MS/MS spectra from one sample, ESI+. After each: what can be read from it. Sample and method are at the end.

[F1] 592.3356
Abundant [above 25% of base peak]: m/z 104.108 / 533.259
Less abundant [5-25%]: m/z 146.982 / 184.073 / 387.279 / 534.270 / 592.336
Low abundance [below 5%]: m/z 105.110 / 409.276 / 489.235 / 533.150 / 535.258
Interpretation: Ion formula C30H52NNaO7P+; adduct and structure open. Elutes at 355 s.

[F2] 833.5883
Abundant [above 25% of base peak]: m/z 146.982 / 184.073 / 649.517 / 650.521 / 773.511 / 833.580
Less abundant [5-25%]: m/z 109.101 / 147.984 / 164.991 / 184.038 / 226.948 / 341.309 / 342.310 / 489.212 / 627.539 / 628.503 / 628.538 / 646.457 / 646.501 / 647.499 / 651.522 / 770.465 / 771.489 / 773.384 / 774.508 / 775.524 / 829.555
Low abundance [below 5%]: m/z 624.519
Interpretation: Tentatively the lipid PC 38:4 (C46H84NO8P, [M+Na]+). The selected precursor is its M+1 isotope peak. Elutes at 679 s.

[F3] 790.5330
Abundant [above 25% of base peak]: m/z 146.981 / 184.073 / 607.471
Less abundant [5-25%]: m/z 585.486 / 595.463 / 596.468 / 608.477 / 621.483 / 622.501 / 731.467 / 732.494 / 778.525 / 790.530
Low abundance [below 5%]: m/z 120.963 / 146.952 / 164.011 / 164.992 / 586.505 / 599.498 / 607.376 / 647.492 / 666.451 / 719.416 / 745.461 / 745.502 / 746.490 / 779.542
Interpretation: Tentative composition C45H77NO8P+. Likely class: Glycerophospholipids. Elutes at 703 s.
Annotated peaks: 164.011 = C4H7NO4P+; 184.073 = C5H15NO4P+; 585.486 = C38H65O4+; 607.376 = C34H56O7P+; 731.467 = C42H68O8P+ (C3H9N lost); 732.494 = C42H71NO7P+ (C3H6O lost); 790.530 = C45H77NO8P+ precursor

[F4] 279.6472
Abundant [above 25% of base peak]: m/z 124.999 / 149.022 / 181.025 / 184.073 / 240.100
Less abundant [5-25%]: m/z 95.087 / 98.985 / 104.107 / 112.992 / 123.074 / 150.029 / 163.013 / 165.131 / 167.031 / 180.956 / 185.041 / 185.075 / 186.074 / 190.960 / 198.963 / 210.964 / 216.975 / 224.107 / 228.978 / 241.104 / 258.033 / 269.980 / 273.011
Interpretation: No annotation. Elutes at 342 s.

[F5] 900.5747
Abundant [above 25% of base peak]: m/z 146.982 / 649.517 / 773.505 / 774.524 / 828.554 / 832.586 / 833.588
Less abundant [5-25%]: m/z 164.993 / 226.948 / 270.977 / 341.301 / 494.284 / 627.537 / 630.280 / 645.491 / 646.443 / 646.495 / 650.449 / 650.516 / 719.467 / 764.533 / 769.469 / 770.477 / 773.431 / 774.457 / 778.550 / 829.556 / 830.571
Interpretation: Tentative composition C49H84NNaO10P+. This ion alone may not settle the call. Elutes at 654 s.
Annotated peaks: 146.982 = C2H5NaO4P+; 164.993 = C2H7NaO5P+; 630.280 = C31H46NNaO9P+; 773.431 = C41H67NaO10P+; 833.588 = C48H84NO8P+•

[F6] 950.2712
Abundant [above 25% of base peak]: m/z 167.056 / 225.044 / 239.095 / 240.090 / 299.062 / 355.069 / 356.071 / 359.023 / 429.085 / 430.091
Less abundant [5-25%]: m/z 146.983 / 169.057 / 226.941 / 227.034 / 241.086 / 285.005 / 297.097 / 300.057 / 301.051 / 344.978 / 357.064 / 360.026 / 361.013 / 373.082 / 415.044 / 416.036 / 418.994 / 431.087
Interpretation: Likely siloxane background ion. Elutes at 693 s.

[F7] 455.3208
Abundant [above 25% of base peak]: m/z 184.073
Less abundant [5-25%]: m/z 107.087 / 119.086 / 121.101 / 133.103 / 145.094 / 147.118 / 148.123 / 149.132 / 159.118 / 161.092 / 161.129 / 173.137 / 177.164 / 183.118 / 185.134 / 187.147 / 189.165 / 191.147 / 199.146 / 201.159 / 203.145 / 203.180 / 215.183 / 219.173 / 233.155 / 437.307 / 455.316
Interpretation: By mass alone: 159.118 C12H15+, 149.132 C11H17+, 121.101 C9H13+, 119.086 C9H11+. Elutes at 392 s.

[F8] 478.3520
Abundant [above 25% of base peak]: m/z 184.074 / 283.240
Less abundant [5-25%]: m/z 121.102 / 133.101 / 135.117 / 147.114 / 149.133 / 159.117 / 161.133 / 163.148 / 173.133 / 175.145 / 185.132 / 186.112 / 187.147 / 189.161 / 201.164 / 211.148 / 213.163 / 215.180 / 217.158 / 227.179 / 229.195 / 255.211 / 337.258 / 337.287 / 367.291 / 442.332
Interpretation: Mass differences fit 2 H2O to 442.332. By mass alone: 173.133 C13H17+, 163.148 C12H19+, 161.133 C12H17+, 159.117 C12H15+, 149.133 C11H17+, 135.117 C10H15+, 133.101 C10H13+. Elutes at 329 s.

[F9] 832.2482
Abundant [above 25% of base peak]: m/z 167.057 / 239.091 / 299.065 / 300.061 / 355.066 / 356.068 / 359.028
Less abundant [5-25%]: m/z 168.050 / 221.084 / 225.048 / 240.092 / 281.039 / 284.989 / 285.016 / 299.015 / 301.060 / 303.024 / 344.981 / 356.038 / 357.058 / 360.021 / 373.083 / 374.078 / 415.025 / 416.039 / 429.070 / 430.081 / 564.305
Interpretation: Likely siloxane background ion. This scan alone may not settle the call. Elutes at 794 s.

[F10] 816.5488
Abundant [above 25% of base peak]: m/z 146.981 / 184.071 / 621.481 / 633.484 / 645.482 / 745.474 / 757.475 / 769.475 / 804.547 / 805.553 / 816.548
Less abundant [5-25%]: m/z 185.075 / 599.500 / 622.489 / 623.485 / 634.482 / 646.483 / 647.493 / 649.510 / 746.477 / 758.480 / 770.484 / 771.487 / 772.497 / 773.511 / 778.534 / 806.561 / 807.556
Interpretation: Tentative composition C47H79NO8P+. Elutes at 732 s.

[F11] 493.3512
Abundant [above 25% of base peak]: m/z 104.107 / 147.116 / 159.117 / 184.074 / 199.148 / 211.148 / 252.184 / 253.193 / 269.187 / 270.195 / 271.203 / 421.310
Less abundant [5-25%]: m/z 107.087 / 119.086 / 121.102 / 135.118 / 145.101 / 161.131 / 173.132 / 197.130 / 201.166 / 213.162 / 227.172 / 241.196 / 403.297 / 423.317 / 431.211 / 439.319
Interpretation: Mass differences fit 3 H2O to 439.319. By mass alone: 159.117 C12H15+, 145.101 C11H13+, 135.118 C10H15+, 121.102 C9H13+, 119.086 C9H11+, 107.087 C8H11+, 104.107 C5H14NO+. Elutes at 324 s.

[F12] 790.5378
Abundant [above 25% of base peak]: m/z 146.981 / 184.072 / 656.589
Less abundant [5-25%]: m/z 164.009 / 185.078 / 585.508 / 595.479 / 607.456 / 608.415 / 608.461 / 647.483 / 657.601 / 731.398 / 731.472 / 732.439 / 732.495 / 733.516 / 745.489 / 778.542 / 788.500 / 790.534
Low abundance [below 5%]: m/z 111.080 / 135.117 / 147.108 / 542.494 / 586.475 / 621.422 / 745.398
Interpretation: Tentative composition C45H77NO8P+. Elutes at 669 s.

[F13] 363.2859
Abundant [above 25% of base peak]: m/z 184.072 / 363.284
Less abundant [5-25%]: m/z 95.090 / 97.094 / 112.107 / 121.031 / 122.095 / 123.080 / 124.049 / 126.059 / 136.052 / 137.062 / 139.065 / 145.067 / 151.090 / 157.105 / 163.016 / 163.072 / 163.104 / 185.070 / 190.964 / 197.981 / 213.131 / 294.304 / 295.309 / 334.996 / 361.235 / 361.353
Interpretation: Unassigned. Elutes at 401 s.

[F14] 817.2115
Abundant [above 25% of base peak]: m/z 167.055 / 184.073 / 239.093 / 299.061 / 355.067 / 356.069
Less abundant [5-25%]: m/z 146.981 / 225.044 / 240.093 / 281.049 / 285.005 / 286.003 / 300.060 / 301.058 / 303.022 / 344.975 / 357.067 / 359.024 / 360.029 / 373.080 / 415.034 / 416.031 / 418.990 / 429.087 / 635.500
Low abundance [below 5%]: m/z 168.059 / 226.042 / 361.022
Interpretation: Likely siloxane background ion. Elutes at 534 s.

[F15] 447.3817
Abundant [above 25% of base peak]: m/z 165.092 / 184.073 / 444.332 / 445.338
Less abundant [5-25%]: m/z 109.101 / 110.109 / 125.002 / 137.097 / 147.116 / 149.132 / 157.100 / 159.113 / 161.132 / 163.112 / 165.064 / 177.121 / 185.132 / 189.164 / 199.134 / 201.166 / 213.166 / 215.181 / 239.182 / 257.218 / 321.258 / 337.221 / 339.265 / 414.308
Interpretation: By mass alone: 165.092 C10H13O2+, 163.112 C11H15O+, 161.132 C12H17+, 149.132 C11H17+, 137.097 C9H13O+, 109.101 C8H13+. Elutes at 412 s.

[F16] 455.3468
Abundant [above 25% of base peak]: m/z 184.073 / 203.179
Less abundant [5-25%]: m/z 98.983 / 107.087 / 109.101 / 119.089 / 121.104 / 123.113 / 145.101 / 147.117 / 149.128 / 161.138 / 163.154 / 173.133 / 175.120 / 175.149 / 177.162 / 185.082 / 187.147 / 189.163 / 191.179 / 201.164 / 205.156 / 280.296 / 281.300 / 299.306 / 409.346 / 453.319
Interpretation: By mass alone: 173.133 C13H17+, 163.154 C6H19N4O+, 147.117 C11H15+, 145.101 C11H13+, 109.101 C8H13+. Elutes at 376 s.

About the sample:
Source given for the study: animalia
Instrument: maXis
Preparation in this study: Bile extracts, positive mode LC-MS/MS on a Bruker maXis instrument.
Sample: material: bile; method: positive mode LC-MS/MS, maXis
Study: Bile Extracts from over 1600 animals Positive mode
